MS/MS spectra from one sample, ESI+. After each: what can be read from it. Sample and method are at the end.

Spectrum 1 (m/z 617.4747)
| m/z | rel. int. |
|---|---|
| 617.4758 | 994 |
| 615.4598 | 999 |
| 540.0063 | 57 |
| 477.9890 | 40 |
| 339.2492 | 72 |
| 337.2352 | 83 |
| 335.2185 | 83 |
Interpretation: C36H66NaO6+; most likely C36H66O6 as [M+Na]+. No structure assigned. Retention time: 342 s.

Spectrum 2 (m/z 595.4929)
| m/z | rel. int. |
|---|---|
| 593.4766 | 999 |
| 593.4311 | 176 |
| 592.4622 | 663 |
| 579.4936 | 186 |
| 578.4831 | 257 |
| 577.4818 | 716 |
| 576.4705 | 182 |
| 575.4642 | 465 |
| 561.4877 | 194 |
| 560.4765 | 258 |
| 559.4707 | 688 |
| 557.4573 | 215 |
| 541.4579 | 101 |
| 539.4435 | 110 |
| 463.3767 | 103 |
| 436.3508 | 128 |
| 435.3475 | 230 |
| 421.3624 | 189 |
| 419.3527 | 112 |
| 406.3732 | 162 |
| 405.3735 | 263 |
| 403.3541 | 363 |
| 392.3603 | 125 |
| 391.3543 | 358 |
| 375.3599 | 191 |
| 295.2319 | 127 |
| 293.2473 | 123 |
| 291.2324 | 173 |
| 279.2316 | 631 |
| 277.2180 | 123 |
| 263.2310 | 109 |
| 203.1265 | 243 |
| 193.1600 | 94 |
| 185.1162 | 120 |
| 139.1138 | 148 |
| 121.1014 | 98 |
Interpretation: Tentative composition C36H67O6+. Retention time: 345 s.

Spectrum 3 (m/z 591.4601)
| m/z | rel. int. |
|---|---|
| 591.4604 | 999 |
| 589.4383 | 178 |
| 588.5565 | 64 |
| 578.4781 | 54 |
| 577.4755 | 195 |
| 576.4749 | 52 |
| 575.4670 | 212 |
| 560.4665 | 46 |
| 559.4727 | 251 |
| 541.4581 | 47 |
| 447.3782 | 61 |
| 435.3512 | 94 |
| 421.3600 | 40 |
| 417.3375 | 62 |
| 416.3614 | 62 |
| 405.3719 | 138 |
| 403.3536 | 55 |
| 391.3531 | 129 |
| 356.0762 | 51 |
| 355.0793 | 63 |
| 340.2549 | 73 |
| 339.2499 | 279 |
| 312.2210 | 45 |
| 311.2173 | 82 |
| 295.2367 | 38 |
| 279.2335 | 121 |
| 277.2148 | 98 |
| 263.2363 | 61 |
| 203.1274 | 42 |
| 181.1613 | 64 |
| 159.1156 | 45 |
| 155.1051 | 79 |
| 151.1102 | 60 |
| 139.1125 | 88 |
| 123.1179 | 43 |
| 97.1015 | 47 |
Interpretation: Tentative composition C36H63O6+. This scan alone may not settle the call. Retention time: 345 s.

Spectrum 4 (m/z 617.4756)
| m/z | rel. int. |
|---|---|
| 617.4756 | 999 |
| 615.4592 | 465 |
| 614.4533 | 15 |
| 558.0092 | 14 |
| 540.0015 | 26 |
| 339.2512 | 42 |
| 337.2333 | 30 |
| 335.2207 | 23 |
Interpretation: C36H66NaO6+; most likely C36H66O6 as [M+Na]+. No structure assigned. Retention time: 345 s.

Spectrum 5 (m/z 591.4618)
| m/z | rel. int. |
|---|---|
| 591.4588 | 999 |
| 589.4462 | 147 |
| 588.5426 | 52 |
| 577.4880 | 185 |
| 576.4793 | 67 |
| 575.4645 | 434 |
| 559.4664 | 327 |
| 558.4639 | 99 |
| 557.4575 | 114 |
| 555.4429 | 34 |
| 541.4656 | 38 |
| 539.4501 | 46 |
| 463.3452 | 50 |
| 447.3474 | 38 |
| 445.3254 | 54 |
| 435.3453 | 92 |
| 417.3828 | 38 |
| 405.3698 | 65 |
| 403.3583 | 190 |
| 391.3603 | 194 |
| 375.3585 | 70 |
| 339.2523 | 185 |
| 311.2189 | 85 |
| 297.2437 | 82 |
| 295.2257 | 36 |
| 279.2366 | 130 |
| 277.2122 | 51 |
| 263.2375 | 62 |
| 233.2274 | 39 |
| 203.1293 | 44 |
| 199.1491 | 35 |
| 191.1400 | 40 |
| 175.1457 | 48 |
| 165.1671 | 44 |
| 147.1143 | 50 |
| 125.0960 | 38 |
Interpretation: Tentative composition C36H63O6+. This scan alone may not settle the call. Retention time: 344 s.

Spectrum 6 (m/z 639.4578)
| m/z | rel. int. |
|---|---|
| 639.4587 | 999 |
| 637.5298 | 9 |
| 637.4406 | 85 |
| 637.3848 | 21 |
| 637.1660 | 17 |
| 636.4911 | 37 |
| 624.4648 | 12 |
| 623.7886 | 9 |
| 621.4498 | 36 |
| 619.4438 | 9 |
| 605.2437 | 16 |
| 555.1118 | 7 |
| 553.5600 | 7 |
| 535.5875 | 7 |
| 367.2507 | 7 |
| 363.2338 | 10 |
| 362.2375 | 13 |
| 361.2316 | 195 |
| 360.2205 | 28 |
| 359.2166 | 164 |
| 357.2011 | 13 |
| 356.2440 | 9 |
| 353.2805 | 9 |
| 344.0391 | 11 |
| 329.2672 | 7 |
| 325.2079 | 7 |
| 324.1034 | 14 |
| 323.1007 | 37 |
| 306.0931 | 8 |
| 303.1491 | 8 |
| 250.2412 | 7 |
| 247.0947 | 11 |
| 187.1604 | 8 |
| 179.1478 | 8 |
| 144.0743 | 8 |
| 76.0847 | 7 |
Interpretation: Tentative composition C38H64NaO6+. This scan alone may not settle the call. Retention time: 347 s.

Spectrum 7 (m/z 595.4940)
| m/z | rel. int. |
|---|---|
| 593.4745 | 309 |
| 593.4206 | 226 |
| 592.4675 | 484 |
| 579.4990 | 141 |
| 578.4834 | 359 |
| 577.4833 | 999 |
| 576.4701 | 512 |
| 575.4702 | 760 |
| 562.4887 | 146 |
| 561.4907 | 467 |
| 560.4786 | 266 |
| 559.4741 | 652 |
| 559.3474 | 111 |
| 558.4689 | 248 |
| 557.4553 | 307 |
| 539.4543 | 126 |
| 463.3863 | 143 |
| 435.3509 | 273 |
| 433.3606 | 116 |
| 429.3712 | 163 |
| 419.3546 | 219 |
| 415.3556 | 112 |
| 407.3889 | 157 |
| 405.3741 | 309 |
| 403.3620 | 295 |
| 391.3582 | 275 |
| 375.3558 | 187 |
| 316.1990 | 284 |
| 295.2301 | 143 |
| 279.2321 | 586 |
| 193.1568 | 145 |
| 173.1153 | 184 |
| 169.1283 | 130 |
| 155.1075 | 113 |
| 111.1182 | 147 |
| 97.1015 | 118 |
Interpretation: Tentative composition C36H67O6+. This scan alone may not settle the call. Retention time: 340 s.

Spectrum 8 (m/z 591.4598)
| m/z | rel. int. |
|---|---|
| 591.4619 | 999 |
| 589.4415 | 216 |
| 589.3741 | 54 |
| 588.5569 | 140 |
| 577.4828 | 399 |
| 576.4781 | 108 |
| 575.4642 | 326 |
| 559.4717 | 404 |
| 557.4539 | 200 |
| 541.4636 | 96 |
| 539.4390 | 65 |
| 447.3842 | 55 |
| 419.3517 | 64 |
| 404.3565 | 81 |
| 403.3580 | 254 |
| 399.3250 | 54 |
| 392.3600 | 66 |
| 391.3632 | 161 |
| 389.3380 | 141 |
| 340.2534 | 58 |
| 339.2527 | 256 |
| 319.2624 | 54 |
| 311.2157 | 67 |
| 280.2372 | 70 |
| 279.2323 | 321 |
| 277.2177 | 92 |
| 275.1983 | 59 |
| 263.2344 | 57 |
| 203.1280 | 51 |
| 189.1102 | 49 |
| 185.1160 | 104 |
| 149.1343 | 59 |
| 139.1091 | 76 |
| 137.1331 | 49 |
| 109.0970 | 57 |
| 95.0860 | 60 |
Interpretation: Tentative composition C36H63O6+. This scan alone may not settle the call. Retention time: 343 s.

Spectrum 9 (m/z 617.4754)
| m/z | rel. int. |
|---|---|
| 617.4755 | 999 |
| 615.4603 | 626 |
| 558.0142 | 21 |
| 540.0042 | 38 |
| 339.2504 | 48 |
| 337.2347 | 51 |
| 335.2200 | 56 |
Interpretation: C36H66NaO6+; most likely C36H66O6 as [M+Na]+. No structure assigned. Retention time: 343 s.

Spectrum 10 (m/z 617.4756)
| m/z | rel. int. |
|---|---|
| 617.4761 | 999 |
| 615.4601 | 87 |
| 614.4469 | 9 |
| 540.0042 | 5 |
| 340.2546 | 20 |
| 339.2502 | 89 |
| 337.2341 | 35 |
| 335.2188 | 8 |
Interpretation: C36H66NaO6+; most likely C36H66O6 as [M+Na]+. No structure assigned. Retention time: 346 s.
Fragment ions: 617.4761 = precursor | 339.2502 = C18H36NaO4+ | 337.2341 = C18H34NaO4+ | 335.2188 = C18H32NaO4+

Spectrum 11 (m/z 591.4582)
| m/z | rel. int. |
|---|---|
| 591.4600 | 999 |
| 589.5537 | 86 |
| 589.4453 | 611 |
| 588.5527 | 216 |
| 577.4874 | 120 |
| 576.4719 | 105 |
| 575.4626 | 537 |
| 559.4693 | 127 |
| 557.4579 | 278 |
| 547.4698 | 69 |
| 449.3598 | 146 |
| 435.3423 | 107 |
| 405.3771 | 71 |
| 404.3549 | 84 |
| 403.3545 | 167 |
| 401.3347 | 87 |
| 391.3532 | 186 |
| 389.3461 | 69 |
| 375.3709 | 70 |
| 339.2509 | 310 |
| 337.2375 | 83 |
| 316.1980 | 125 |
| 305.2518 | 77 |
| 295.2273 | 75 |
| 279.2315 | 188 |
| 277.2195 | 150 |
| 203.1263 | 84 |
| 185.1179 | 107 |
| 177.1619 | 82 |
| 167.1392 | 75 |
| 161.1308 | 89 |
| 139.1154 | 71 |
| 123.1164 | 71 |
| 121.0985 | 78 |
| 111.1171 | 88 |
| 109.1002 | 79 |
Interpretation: Tentative composition C36H63O6+. This scan alone may not settle the call. Retention time: 341 s.

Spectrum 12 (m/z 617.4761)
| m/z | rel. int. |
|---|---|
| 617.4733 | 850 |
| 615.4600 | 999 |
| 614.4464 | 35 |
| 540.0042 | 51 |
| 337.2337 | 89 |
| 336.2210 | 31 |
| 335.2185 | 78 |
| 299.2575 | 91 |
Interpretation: Tentative composition C36H66NaO6+. Another ion of the same compound would help confirm this. Retention time: 341 s.

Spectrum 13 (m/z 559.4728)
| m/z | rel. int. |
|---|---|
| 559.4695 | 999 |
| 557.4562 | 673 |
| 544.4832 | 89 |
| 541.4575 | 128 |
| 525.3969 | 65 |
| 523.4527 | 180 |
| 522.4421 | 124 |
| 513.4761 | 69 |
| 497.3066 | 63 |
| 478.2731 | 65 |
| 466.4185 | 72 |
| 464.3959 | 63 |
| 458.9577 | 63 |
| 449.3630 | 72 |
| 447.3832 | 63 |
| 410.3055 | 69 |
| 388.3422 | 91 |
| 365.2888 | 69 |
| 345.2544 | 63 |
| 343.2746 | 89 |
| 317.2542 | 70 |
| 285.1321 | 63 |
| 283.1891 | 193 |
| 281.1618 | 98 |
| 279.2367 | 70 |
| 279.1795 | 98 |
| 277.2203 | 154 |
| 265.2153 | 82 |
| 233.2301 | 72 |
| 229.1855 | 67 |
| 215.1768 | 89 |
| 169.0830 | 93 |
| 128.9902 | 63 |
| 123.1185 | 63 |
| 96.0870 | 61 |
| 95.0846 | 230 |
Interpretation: Tentative composition C36H63O4+. Retention time: 342 s.

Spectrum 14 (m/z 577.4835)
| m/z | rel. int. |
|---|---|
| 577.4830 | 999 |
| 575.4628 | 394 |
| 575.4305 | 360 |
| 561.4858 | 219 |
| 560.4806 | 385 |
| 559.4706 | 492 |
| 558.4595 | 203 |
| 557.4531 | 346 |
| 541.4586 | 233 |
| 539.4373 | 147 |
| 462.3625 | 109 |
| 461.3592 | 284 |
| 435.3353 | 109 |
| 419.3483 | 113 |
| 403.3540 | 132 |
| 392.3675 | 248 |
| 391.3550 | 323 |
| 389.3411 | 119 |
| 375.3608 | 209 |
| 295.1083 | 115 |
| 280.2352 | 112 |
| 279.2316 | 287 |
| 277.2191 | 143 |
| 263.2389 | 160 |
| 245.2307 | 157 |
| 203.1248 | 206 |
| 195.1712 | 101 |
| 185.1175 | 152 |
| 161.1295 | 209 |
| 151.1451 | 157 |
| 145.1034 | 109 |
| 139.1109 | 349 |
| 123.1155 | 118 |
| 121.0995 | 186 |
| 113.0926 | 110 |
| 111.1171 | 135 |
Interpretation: Tentative composition C36H65O5+. Retention time: 346 s.

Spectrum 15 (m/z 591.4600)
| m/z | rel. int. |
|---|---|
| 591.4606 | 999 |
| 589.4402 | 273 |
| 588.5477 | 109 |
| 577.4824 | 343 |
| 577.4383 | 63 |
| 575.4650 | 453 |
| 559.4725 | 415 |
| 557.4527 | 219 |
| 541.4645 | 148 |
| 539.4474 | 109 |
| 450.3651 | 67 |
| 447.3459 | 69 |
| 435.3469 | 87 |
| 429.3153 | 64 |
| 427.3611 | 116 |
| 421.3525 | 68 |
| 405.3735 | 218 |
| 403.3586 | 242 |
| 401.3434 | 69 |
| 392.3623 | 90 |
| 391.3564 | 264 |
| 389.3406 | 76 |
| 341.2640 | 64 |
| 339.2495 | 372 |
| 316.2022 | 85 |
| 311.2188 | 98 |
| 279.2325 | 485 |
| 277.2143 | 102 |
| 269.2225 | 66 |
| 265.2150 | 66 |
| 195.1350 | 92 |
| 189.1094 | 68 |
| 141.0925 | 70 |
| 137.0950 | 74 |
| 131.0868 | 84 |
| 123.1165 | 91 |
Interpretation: Tentative composition C36H63O6+. This scan alone may not settle the call. Retention time: 342 s.

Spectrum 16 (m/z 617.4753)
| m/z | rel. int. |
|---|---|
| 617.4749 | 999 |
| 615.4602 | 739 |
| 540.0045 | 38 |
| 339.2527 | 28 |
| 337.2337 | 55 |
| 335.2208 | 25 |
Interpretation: C36H66NaO6+; most likely C36H66O6 as [M+Na]+. No structure assigned. Retention time: 344 s.

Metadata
Species: Homo sapiens
Instrument: maXis
Study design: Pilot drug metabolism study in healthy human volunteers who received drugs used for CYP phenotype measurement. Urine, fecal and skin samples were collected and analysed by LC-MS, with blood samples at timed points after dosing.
Data set: DrugMetabolism
Keywords: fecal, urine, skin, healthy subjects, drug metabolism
